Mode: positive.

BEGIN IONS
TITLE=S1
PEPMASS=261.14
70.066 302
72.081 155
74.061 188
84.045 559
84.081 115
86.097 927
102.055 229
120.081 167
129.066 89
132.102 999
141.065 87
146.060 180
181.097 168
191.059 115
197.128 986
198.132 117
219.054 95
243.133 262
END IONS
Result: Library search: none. No formula scored well. By mass alone: 102.055 C4H8NO2+, 86.097 C5H12N+, 84.081 C5H10N+, 84.045 C4H6NO+, 74.061 C3H8NO+, 72.081 C4H10N+, 70.066 C4H8N+. RT = 488 s

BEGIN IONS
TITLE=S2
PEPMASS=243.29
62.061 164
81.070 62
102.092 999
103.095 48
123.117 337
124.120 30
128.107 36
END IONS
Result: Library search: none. No formula scored well. RT = 486 s

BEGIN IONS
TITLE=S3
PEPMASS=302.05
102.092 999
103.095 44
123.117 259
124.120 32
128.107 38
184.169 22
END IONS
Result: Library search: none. No formula scored well. RT = 489 s

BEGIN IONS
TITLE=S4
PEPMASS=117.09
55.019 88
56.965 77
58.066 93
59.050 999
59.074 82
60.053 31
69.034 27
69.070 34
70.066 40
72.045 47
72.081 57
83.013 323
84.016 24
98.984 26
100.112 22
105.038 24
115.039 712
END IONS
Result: Possibly a dimer of the ion at 59.050. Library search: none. No formula scored well. By mass alone: 72.081 C4H10N+, 59.050 C3H7O+, 58.066 C3H8N+. RT = 487 s

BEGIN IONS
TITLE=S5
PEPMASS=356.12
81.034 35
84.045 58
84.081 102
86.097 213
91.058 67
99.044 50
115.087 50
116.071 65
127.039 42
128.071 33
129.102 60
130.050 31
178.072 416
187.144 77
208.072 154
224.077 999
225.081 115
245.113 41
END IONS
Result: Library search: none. No formula scored well. By mass alone: 129.102 C6H13N2O+, 116.071 C5H10NO2+, 115.087 C5H11N2O+, 99.044 C5H7O2+, 86.097 C5H12N+, 84.081 C5H10N+, 84.045 C4H6NO+. RT = 488 s

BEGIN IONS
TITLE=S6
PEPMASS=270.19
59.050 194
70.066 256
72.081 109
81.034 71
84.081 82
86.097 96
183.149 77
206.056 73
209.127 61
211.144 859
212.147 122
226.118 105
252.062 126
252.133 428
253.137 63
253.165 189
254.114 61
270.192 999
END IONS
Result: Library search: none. No formula scored well. By mass alone: 86.097 C5H12N+, 84.081 C5H10N+, 81.034 C5H5O+, 72.081 C4H10N+, 70.066 C4H8N+, 59.050 C3H7O+. RT = 487 s

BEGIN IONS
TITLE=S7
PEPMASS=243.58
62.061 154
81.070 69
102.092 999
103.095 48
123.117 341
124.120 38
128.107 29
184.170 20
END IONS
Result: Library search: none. No formula scored well. RT = 488 s

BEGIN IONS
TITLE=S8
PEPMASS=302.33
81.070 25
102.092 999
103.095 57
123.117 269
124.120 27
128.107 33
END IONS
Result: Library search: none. No formula scored well. By mass alone: 102.092 C5H12NO+. RT = 488 s

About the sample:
Sample origin: Nostoc punctiforme
MS platform: Q Exactive
Preparation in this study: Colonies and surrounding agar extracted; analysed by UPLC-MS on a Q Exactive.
Study design: Nostoc punctiforme wild type and a pks2 knockout mutant were grown on nitrogen-replete (BG11) and nitrogen-free (BG110) agar. Colonies and surrounding agar were extracted to compare metabolite profiles between mutant and wild type.
Sample metadata: medium: BG110 agar (no nitrogen); genotype: wild type; extract: colony and surrounding agar; strain: ATCC 29133 (PCC 73102)
Study: Nostoc punctiforme ATCC 29133
